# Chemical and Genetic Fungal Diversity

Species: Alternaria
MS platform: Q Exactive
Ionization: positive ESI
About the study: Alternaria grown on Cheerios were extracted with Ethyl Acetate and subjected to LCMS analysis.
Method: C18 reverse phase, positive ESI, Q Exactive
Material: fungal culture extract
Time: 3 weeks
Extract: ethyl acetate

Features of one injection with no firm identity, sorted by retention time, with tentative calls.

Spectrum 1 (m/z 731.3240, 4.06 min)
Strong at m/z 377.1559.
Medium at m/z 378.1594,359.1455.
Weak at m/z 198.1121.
Ion formula probably C36H52NaO14+.
Assigned peaks: 377.1559: C18H26NaO7+ | 359.1455: C18H24NaO6+

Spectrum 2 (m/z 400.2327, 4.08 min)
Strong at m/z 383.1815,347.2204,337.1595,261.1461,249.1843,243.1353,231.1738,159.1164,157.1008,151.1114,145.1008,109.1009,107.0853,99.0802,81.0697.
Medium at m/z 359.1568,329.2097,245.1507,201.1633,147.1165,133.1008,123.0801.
Ion formula probably C20H34NO7+. Another ion of the same compound would help confirm this.
Assigned peaks: 249.1843: C16H25O2+ (loss of C4H9NO5) | 231.1738: C16H23O+ (loss of C4H11NO6) | 201.1633: C15H21+ (loss of C5H13NO7) | 159.1164: C12H15+ | 157.1008: C12H13+ | 151.1114: C10H15O+ | 147.1165: C11H15+ | 145.1008: C11H13+ | 133.1008: C10H13+ | 123.0801: C8H11O+ | 109.1009: C8H13+ | 107.0853: C8H11+ | 99.0802: C6H11O+ | 81.0697: C6H9+

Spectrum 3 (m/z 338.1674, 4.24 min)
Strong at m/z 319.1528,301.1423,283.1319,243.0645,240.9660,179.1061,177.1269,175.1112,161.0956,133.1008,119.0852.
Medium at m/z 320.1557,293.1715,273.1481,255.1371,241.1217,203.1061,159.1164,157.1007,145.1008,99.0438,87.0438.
Ion formula C18H25O6+; adduct and structure open. The selected precursor is its M+1 isotope peak.

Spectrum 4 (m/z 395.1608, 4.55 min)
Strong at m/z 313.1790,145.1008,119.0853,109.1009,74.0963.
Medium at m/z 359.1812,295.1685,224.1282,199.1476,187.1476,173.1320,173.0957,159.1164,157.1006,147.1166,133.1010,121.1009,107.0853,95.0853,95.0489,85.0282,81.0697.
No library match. No formula scored well. Low-mass fragments fit 173.1320 C13H17+, 159.1164 C12H15+, 157.1006 C12H13+, 147.1166 C11H15+, 145.1008 C11H13+, 133.1010 C10H13+, 121.1009 C9H13+, 119.0853 C9H11+, 109.1009 C8H13+, 107.0853 C8H11+, 95.0853 C7H11+, 95.0489 C6H7O+, 85.0282 C4H5O2+, 81.0697 C6H9+, 74.0963 C4H12N+.

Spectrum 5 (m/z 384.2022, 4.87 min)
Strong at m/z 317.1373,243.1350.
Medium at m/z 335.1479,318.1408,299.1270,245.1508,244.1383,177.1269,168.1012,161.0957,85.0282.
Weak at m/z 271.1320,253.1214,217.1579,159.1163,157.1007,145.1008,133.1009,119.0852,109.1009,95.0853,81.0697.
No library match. No formula scored well. Low-mass fragments fit 159.1163 C12H15+, 157.1007 C12H13+, 145.1008 C11H13+, 133.1009 C10H13+, 119.0852 C9H11+, 109.1009 C8H13+, 95.0853 C7H11+, 85.0282 C4H5O2+, 81.0697 C6H9+.

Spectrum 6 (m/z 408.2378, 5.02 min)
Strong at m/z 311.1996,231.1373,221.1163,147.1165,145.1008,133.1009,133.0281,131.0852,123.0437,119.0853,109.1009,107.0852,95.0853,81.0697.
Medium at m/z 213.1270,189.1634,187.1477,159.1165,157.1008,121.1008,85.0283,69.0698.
Ion formula probably C22H34NO6+. This scan alone may not settle the call.
Possible structures for C22H33NO6 [M+H]+ (probability): Berkedrimane B, CC(=O)NC(C(=O)OC1CCC(C)(C)C2CC=C3C(=O)OCC3(O)C12C)C(C)C: 29% | Minioluteumide D, CC(=O)NC(C(=O)OC1CCC(C)(C)C2CC(O)C3=C(COC3=O)C12C)C(C)C: 5% | none of these: 66%
Assigned peaks: 311.1996: C21H27O2+ (loss of CH7NO4) | 231.1373: C15H19O2+ (loss of C7H15NO4) | 221.1163: C13H17O3+ (loss of C9H17NO3) | 213.1270: C15H17O+ (loss of C7H17NO5) | 189.1634: C14H21+ | 187.1477: C14H19+ | 159.1165: C12H15+ | 157.1008: C12H13+ | 147.1165: C11H15+ | 145.1008: C11H13+ | 133.1009: C10H13+ | 133.0281: C8H5O2+ | 131.0852: C10H11+ | 123.0437: C7H7O2+ | 121.1008: C9H13+ | 119.0853: C9H11+ | 109.1009: C8H13+ | 107.0852: C8H11+ | 95.0853: C7H11+ | 85.0283: C4H5O2+ | 81.0697: C6H9+ | 69.0698: C5H9+

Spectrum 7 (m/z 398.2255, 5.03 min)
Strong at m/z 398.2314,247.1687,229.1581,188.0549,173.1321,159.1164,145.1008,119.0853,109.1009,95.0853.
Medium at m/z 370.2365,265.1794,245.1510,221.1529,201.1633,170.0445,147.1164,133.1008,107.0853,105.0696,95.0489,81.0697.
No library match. No formula scored well. Low-mass fragments fit 173.1321 C13H17+, 170.0445 C7H8NO4+, 159.1164 C12H15+, 147.1164 C11H15+, 145.1008 C11H13+, 133.1008 C10H13+, 119.0853 C9H11+, 109.1009 C8H13+, 107.0853 C8H11+, 105.0696 C8H9+, 95.0853 C7H11+, 95.0489 C6H7O+, 81.0697 C6H9+.

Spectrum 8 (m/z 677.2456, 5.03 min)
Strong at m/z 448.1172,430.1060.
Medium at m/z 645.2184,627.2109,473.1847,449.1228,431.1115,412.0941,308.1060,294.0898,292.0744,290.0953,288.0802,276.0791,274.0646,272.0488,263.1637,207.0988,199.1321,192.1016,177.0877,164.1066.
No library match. No formula scored well. Precursor loses CH4O to 645.2184. Low-mass fragments fit 164.1066 C10H14NO+.

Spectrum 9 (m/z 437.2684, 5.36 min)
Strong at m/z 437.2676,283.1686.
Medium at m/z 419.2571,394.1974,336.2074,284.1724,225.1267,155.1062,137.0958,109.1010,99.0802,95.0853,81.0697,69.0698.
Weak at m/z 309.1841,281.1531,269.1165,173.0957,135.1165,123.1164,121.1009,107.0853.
Ion formula probably C28H37O4+. Another ion of the same compound would help confirm this.
Assigned peaks: 437.2676: C28H37O4+ (precursor) | 419.2571: C28H35O3+ (loss of H2O) | 336.2074: C23H28O2+• | 309.1841: C21H25O2+ (loss of C7H12O2) | 283.1686: C19H23O2+ (loss of C9H14O2) | 281.1531: C19H21O2+ (loss of C9H16O2) | 269.1165: C17H17O3+ (loss of C11H20O) | 225.1267: C16H17O+ | 173.0957: C12H13O+ | 155.1062: C9H15O2+ | 137.0958: C9H13O+ | 135.1165: C10H15+ | 123.1164: C9H15+ | 121.1009: C9H13+ | 109.1010: C8H13+ | 107.0853: C8H11+ | 99.0802: C6H11O+ | 95.0853: C7H11+ | 81.0697: C6H9+ | 69.0698: C5H9+

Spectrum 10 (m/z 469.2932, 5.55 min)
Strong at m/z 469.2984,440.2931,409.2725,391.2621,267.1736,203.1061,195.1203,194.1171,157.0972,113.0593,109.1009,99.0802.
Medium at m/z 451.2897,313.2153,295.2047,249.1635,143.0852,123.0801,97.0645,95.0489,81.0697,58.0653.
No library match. No formula scored well. Precursor loses C2H4O2 to 409.2725. Low-mass fragments fit 157.0972 C7H13N2O2+, 143.0852 C11H11+, 123.0801 C8H11O+, 113.0593 C6H9O2+, 109.1009 C8H13+, 99.0802 C6H11O+, 97.0645 C6H9O+, 95.0489 C6H7O+, 81.0697 C6H9+, 58.0653 C3H8N+.

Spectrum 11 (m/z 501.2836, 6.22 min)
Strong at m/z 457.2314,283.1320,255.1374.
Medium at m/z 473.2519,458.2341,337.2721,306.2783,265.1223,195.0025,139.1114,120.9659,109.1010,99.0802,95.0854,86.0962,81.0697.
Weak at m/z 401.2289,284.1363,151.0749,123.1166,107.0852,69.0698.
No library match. No formula scored well. Precursor loses C2H4 to 473.2519. Low-mass fragments fit 139.1114 C9H15O+, 123.1166 C9H15+, 109.1010 C8H13+, 107.0852 C8H11+, 99.0802 C6H11O+, 95.0854 C7H11+, 86.0962 C5H12N+, 81.0697 C6H9+, 69.0698 C5H9+.

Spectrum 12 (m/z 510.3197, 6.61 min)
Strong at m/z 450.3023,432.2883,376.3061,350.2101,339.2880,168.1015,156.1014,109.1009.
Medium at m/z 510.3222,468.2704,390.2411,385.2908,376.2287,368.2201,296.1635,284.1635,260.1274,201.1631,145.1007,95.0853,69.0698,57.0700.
Ion formula probably C31H44NO5+.
Assigned peaks: 510.3222: C31H44NO5+ (precursor) | 432.2883: C29H38NO2+ (loss of C2H6O3) | 390.2411: C26H32NO2+ (loss of C5H12O3) | 368.2201: C23H30NO3+ (loss of C8H14O2) | 350.2101: C23H28NO2+ (loss of C8H16O3) | 339.2880: C21H39O3+ (loss of C10H5NO2) | 296.1635: C19H22NO2+ | 284.1635: C18H22NO2+ | 260.1274: C15H18NO3+ | 201.1631: C15H21+ | 168.1015: C9H14NO2+ | 156.1014: C8H14NO2+ | 145.1007: C11H13+ | 109.1009: C8H13+ | 95.0853: C7H11+ | 69.0698: C5H9+ | 57.0700: C4H9+

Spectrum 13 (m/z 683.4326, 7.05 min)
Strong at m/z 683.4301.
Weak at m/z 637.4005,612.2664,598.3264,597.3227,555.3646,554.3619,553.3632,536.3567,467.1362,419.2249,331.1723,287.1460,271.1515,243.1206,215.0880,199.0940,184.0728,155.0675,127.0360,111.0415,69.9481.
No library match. No formula scored well.

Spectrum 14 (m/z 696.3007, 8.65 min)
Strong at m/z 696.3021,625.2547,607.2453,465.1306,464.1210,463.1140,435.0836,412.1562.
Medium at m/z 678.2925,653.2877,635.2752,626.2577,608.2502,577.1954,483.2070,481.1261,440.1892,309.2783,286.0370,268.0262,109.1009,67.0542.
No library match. No formula scored well. Low-mass fragments fit 109.1009 C8H13+, 67.0542 C5H7+.

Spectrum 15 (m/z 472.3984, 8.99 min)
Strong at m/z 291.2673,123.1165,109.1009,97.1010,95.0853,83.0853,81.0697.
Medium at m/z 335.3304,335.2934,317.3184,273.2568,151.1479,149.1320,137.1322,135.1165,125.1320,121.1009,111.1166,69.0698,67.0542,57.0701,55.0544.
Ion formula probably C27H54NO5+. This spectrum alone may not be enough to confirm it.
Assigned peaks: 335.3304: C23H43O+ (loss of C4H11NO4) | 151.1479: C11H19+ | 149.1320: C11H17+ | 137.1322: C10H17+ | 135.1165: C10H15+ | 125.1320: C9H17+ | 123.1165: C9H15+ | 121.1009: C9H13+ | 111.1166: C8H15+ | 109.1009: C8H13+ | 97.1010: C7H13+ | 95.0853: C7H11+ | 83.0853: C6H11+ | 81.0697: C6H9+ | 69.0698: C5H9+ | 67.0542: C5H7+ | 57.0701: C4H9+ | 55.0544: C4H7+

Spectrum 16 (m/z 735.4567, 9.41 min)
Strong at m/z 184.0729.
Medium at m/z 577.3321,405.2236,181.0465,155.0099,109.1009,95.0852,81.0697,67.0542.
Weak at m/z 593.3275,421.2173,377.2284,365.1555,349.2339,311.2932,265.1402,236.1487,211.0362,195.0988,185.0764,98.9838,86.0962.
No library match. No formula scored well. Low-mass fragments fit 109.1009 C8H13+, 95.0852 C7H11+, 86.0962 C5H12N+, 81.0697 C6H9+, 67.0542 C5H7+.

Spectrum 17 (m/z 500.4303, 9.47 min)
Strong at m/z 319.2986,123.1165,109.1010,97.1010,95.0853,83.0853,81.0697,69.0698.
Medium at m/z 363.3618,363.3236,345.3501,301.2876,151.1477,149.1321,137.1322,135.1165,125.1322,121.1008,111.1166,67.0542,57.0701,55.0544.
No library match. Formula candidates: C29H58NO5+ (87% of fragment height). Low-mass fragments fit 151.1477 C11H19+, 149.1321 C11H17+, 137.1322 C10H17+, 135.1165 C10H15+, 125.1322 C9H17+, 123.1165 C9H15+, 121.1008 C9H13+, 111.1166 C8H15+, 109.1010 C8H13+, 97.1010 C7H13+, 95.0853 C7H11+, 83.0853 C6H11+, 81.0697 C6H9+, 69.0698 C5H9+, 67.0542 C5H7+, 57.0701 C4H9+, 55.0544 C4H7+.

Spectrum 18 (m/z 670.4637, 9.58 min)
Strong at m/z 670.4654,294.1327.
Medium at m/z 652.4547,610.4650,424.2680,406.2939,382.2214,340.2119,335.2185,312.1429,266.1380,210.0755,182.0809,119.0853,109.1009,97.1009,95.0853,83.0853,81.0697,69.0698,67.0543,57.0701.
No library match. Formula candidates: C40H64NO7+ (96% of fragment height). Top candidate: [M+H]+ of C40H63NO7. Assuming C40H64NO7+: peaks explained: 652.4547 C40H62NO6+, 424.2680 C23H38NO6+, 406.2939 C24H40NO4+, 382.2214 C20H32NO6+, 340.2119 C18H30NO5+, 312.1429 C15H22NO6+, 294.1327 C15H20NO5+, 266.1380 C14H20NO4+, 210.0755 C10H12NO4+, 182.0809 C9H12NO3+, 119.0853 C9H11+, 109.1009 C8H13+, 97.1009 C7H13+, 95.0853 C7H11+, 83.0853 C6H11+, 81.0697 C6H9+, 69.0698 C5H9+, 67.0543 C5H7+, 57.0701 C4H9+. Precursor loses H2O to 652.4547.

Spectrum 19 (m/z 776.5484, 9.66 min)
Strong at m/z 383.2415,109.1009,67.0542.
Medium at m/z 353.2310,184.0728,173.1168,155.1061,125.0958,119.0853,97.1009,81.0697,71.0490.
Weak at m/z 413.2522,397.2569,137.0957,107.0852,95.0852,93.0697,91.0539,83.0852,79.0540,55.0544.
Likely formula C41H74O12 ([M+NH4]+, ion C41H78NO12+).
Assigned peaks: 413.2522: C22H37O7+ | 397.2569: C22H37O6+ | 383.2415: C21H35O6+ | 353.2310: C20H33O5+ | 184.0728: C9H12O4+• | 173.1168: C9H17O3+ | 155.1061: C9H15O2+ | 137.0957: C9H13O+ | 125.0958: C8H13O+ | 119.0853: C9H11+ | 109.1009: C8H13+ | 107.0852: C8H11+ | 97.1009: C7H13+ | 95.0852: C7H11+ | 93.0697: C7H9+ | 91.0539: C7H7+ | 83.0852: C6H11+ | 81.0697: C6H9+ | 79.0540: C6H7+ | 71.0490: C4H7O+ | 67.0542: C5H7+ | 55.0544: C4H7+

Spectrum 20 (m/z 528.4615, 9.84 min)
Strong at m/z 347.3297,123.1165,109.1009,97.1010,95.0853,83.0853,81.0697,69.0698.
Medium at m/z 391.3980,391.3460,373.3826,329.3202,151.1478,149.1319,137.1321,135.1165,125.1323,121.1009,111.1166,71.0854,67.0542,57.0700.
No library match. Formula candidates: C32H66NS2+ (87% of fragment height); C31H62NO5+ (87% of fragment height). Low-mass fragments fit 151.1478 C11H19+, 149.1319 C11H17+, 137.1321 C10H17+, 135.1165 C10H15+, 125.1323 C9H17+, 123.1165 C9H15+, 121.1009 C9H13+, 111.1166 C8H15+, 109.1009 C8H13+, 97.1010 C7H13+, 95.0853 C7H11+, 83.0853 C6H11+, 81.0697 C6H9+, 71.0854 C5H11+, 69.0698 C5H9+, 67.0542 C5H7+, 57.0700 C4H9+.

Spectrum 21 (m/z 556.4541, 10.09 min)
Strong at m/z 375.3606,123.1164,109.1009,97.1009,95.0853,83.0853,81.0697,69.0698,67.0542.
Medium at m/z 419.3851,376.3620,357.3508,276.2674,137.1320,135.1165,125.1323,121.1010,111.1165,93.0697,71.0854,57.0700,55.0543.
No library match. Formula candidates: C32H62NO6+ (90% of fragment height). Low-mass fragments fit 137.1320 C10H17+, 135.1165 C10H15+, 125.1323 C9H17+, 123.1164 C9H15+, 121.1010 C9H13+, 111.1165 C8H15+, 109.1009 C8H13+, 97.1009 C7H13+, 95.0853 C7H11+, 93.0697 C7H9+, 83.0853 C6H11+, 81.0697 C6H9+, 71.0854 C5H11+, 69.0698 C5H9+, 67.0542 C5H7+, 57.0700 C4H9+, 55.0543 C4H7+.

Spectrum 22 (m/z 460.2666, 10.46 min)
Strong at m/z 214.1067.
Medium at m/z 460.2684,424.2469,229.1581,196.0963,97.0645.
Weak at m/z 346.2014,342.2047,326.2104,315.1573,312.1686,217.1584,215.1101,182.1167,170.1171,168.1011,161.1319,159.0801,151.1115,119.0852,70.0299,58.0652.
Likely formula C26H37NO6 ([M+H]+, ion C26H38NO6+).
Assigned peaks: 460.2684: C26H38NO6+ (precursor) | 424.2469: C26H34NO4+ (loss of 2 H2O) | 346.2014: C20H28NO4+ (loss of C6H10O2) | 342.2047: C21H28NO3+ (loss of C5H10O3) | 326.2104: C21H28NO2+ (loss of C5H10O4) | 315.1573: C19H23O4+ (loss of C7H15NO2) | 229.1581: C16H21O+ | 217.1584: C15H21O+ | 214.1067: C10H16NO4+ | 196.0963: C10H14NO3+ | 182.1167: C10H16NO2+ | 170.1171: C9H16NO2+ | 168.1011: C9H14NO2+ | 161.1319: C12H17+ | 159.0801: C11H11O+ | 151.1115: C10H15O+ | 119.0852: C9H11+ | 97.0645: C6H9O+ | 58.0652: C3H8N+
